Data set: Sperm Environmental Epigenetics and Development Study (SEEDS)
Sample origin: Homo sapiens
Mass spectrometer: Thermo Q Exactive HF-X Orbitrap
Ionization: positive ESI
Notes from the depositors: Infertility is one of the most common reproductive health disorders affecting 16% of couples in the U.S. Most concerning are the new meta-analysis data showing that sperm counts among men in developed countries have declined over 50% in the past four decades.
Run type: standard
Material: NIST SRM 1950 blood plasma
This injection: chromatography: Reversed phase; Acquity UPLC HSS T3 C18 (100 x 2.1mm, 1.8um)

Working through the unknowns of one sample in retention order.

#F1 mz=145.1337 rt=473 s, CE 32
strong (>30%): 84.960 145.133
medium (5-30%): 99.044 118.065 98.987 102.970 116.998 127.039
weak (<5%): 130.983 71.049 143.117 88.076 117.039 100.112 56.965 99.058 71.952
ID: Tentative composition C7H17N2O+. Much of the strong signal is not assigned to this ion. The spectrum may be mixed.

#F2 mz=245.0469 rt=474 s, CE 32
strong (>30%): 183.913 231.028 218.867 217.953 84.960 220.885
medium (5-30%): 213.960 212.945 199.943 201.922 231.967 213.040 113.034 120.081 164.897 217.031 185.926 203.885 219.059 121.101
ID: Reads as inorganic or metal-containing ion. Confidence 0.65. The spectrum may be mixed.

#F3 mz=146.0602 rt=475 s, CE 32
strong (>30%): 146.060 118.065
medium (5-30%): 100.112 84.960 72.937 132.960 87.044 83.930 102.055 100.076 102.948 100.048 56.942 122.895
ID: Tentative composition C9H8NO+. The spectrum may be mixed.
